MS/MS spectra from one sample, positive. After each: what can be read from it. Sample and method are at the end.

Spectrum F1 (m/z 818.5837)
81.068 4
89.059 7 C4H9O2+
119.087 4
133.087 12 C6H13O3+
145.102 5
147.118 3
177.119 4
221.139 5 C10H21O5+
255.233 100 C16H31O2+
256.237 17
257.240 3
295.248 3
337.286 3
361.275 3
397.311 4 C27H41O2+
457.327 4
517.354 5
577.376 6
637.399 5
696.445 4
697.420 6
698.426 3
757.437 8
758.434 5
801.542 4
815.466 3
817.069 3
818.586 66 C40H84NO15+ (precursor)
Annotation: Tentatively CCCCCCCCCCCCCC(=O)OCCOCCOCCOCCOCCOCCOCCOCCOCCOCCOCCOCCOCCO or a related isomer (C40H80O15, [M+NH4]+). Estimated probability 0.67. RT 407 s.
Ranked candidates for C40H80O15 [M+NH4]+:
  CCCCCCCCCCCCCC(=O)OCCOCCOCCOCCOCCOCCOCCOCCOCCOCCOCCOCCOCCO, p=0.67
  other, p=0.33

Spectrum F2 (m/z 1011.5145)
169.101 3 C13H13+
211.147 3
225.165 3 C17H21+
587.369 3 C36H52NaO5+
591.370 3 C28H56NaO11+
651.389 9 C37H56NaO8+
709.426 3
711.410 9 C39H60NaO10+
712.416 5 C39H61NaO10+•
771.430 13 C41H64NaO12+
772.434 3
773.459 3
829.472 3
831.452 9 C43H68NaO14+
832.462 5
833.446 3
889.494 5
891.465 7
892.463 5 C41H73NaO19+•
951.493 19 C47H76NaO18+ (loss of C2H4O2)
952.495 8
953.500 4
1007.513 6
1007.615 3
1008.526 12
1009.546 30
1009.628 4
1011.518 100 C49H80NaO20+ (precursor)
Annotation: Ion formula probably C49H80NaO20+. Estimated probability 0.82. RT 408 s.

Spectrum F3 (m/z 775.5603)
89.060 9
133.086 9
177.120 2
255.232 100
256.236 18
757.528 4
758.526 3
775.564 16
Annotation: Small ions: 133.086 C6H13O3+, 89.060 C4H9O2+. RT 409 s.

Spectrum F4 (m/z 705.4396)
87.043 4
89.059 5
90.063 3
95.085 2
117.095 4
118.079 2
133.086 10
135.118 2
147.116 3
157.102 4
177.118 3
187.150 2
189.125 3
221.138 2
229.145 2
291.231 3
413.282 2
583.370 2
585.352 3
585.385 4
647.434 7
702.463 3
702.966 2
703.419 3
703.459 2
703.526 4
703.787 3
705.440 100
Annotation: The ion is C34H66NaO13+. A better scan would help confirm this. RT 411 s.

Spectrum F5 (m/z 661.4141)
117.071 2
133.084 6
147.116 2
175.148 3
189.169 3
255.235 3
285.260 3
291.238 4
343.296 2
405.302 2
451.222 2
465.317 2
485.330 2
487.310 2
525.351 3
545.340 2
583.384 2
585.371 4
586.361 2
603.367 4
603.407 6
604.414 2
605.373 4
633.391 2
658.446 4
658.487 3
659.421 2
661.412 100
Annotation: The ion is C32H62NaO12+. A better scan would help confirm this. RT 411 s.

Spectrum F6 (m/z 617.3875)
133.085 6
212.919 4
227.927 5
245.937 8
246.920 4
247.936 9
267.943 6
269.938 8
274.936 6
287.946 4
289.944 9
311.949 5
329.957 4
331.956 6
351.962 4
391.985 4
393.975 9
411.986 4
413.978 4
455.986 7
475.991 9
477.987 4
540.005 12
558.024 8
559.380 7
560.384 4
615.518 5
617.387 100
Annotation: Ion formula probably C30H58NaO11+. A better scan would help confirm this. RT 411 s.

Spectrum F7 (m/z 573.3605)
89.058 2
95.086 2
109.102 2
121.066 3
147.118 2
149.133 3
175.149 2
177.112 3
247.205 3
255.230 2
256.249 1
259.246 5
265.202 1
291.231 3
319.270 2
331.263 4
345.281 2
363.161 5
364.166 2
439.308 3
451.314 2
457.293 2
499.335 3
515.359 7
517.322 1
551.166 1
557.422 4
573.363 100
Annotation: The ion is C28H54NaO10+. A better scan would help confirm this. RT 412 s.

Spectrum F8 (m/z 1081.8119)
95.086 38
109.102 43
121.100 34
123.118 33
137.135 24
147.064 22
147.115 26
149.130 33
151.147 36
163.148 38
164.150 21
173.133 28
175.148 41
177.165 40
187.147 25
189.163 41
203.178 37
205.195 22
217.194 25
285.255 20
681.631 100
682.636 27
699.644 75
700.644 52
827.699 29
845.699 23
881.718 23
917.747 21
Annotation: Small ions: 173.133 C13H17+, 163.148 C12H19+, 109.102 C8H13+, 95.086 C7H11+. RT 413 s.

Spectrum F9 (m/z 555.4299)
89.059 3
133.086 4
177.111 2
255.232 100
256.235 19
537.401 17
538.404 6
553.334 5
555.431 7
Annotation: Formula candidates: C30H59N4O3S+, score 0.10. RT 414 s.

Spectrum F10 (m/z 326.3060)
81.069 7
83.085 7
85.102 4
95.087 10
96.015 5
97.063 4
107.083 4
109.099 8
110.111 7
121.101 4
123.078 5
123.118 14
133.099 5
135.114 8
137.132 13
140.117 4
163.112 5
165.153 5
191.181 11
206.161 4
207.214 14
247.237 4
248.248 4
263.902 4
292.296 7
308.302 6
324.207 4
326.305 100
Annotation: Ion formula probably C20H40NO2+. RT 414 s.

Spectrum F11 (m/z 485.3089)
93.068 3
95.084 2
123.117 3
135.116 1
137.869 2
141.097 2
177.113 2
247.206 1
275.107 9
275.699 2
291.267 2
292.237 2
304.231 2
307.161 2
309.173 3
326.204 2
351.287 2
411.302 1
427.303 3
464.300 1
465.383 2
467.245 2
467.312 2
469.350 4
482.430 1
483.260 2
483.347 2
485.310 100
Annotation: Ion formula probably C24H46NaO8+. A better scan would help confirm this. RT 414 s.

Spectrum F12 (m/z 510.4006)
89.058 3
133.087 6
142.027 3
255.231 100 C16H31O2+
256.236 27
493.377 17
494.378 6
507.307 2
510.401 11 C26H56NO8+ (precursor)
Annotation: Ion formula probably C26H56NO8+. The call may need more than this one scan. Estimated probability 0.70. RT 415 s.

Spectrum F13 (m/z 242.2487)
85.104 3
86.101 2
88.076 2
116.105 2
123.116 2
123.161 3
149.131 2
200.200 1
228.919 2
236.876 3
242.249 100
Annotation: The ion is C15H32NO+. A better scan would help confirm this. RT 417 s.

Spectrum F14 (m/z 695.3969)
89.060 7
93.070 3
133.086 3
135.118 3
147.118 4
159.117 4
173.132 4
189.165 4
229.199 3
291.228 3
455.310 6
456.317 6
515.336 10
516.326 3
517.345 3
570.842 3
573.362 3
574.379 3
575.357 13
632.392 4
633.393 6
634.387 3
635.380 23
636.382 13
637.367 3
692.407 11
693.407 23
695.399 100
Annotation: Ion formula probably C35H60NaO12+. A better scan would help confirm this. RT 419 s.

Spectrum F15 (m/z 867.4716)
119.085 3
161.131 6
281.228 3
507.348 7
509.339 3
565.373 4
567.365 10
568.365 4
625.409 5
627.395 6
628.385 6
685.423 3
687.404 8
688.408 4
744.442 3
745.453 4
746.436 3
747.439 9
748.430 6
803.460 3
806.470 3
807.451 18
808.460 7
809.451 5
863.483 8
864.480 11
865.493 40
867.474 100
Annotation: Losses from the precursor: C2H4O2 to 807.451. RT 420 s.

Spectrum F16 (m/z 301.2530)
79.054 21 C6H7+
81.033 54 C5H5O+
81.070 11 C6H9+
83.084 9
93.065 9
95.048 55 C6H7O+
95.085 20 C7H11+
96.085 11
107.049 30 C7H7O+
107.084 13
109.065 9 C7H9O+
109.101 15 C8H13+
121.102 16 C9H13+
133.101 17 C10H13+
149.131 11
161.094 9
161.134 22
173.130 10
187.147 11
189.123 9
205.161 14
206.163 10
219.175 14 C15H23O+ (loss of C6H10)
241.191 9
257.232 13
283.240 13
299.277 12
301.253 100 C21H33O+ (precursor)
Annotation: Ion formula probably C21H33O+. Estimated probability 0.86. RT 423 s.
Ranked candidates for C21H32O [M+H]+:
  Allylestrenol, C=CCC1(O)CCC2C3CCC4=CCCCC4C3CCC21C, p=0.30
  5alpha-Pregn-2-en-20-one, CC(=O)C1CCC2C3CCC4CC=CCC4(C)C3CCC12C, p=0.13
  C=CC1(C)CC=C2C(CCC3C(C)(C(C)=O)CCCC23C)C1, p=0.11
  other, p=0.46

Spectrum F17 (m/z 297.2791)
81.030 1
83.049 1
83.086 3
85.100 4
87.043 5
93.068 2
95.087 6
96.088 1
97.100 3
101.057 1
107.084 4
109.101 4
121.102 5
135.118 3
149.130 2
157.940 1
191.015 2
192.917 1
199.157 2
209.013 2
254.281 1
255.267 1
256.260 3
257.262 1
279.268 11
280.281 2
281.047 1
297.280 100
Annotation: A weak lead: FA 19:1, C19H36O2, [M+H]+. RT 423 s.

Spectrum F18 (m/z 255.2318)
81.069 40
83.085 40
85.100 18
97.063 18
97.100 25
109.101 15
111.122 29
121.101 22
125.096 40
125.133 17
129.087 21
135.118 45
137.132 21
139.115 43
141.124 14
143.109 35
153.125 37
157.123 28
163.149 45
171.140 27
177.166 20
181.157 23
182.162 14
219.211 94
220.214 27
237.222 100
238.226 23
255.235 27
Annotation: The ion is C16H31O2+. A better scan would help confirm this. RT 426 s.

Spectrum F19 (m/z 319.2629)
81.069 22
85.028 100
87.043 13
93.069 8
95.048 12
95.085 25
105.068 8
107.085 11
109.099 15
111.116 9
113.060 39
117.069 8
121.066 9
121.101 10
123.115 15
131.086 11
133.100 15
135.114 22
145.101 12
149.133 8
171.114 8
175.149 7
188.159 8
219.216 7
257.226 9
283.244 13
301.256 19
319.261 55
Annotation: Small ions: 149.133 C11H17+, 145.101 C11H13+, 131.086 C10H11+, 121.101 C9H13+, 113.060 C6H9O2+. RT 426 s.

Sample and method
Source: Homo sapiens
Instrument: maXis
Study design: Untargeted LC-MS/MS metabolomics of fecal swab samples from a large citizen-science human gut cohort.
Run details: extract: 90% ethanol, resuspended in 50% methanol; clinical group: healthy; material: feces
Data set: AmericanGut3K dataset
Keywords: Fecal
MassIVE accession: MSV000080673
